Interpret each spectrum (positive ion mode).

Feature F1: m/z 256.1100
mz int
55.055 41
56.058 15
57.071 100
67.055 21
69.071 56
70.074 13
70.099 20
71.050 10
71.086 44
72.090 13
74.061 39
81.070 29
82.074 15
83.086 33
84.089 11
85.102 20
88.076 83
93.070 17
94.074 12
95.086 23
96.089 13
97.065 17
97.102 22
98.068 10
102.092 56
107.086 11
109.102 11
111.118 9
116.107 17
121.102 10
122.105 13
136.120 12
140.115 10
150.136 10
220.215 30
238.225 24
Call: C13H19ClNO2+; most likely C13H18ClNO2 as [M+H]+. No structure assigned. This scan alone may not settle the call. Confidence 0.71. RT = 468 s.
Assigned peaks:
  55.055: C4H7+
  57.071: C4H9+
  67.055: C5H7+
  69.071: C5H9+
  71.050: C4H7O+
  71.086: C5H11+
  74.061: C3H8NO+
  81.070: C6H9+
  83.086: C6H11+
  85.102: C6H13+
  88.076: C4H10NO+
  93.070: C7H9+
  95.086: C7H11+
  97.065: C6H9O+
  97.102: C7H13+
  102.092: C5H12NO+
  107.086: C8H11+
  109.102: C8H13+
  111.118: C8H15+
  116.107: C6H14NO+
  121.102: C9H13+

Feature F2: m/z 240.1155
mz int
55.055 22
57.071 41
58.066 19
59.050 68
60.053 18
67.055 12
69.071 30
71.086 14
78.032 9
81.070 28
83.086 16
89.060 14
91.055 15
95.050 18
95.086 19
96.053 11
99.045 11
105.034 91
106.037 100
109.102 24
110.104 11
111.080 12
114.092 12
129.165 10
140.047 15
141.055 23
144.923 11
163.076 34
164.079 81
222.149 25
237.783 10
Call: Best ion formula, uncertain: C13H19ClNO+. This spectrum alone may not be enough to confirm it. Confidence 0.53. RT = 468 s.
Assigned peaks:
  55.055: C4H7+
  57.071: C4H9+
  58.066: C3H8N+
  59.050: C3H7O+
  67.055: C5H7+
  69.071: C5H9+
  71.086: C5H11+
  81.070: C6H9+
  83.086: C6H11+
  91.055: C7H7+
  95.050: C6H7O+
  95.086: C7H11+
  105.034: C7H5O+
  109.102: C8H13+
  111.080: C7H11O+
  114.092: C6H12NO+

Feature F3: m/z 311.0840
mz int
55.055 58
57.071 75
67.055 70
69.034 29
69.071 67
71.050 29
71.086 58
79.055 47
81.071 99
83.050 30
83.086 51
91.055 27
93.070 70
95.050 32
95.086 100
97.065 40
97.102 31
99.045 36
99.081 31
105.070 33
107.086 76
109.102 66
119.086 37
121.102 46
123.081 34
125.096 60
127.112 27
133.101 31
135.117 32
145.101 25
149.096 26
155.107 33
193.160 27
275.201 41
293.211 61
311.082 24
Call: Tentative formulas, best first: C19H16ClO2+ (91% of fragment height); C18H16O3P+ (91% of fragment height). By mass alone: 145.101 C11H13+, 119.086 C9H11+, 109.102 C8H13+, 107.086 C8H11+, 105.070 C8H9+, 99.081 C6H11O+, 97.102 C7H13+, 95.086 C7H11+, 93.070 C7H9+, 91.055 C7H7+, 83.086 C6H11+, 83.050 C5H7O+, 81.071 C6H9+, 79.055 C6H7+, 71.086 C5H11+, 71.050 C4H7O+, 69.071 C5H9+, 69.034 C4H5O+, 67.055 C5H7+, 57.071 C4H9+, 55.055 C4H7+. Possible markers: 91.055 (benzyl or tropylium). RT = 468 s

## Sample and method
Source given for the study: chemicals
MS platform: Q Exactive Plus
This injection: material: carnitine; dose: 10 uM; time: 10080 min; setting: Bench surface
Dataset: Swabbing Project Massive Documents data
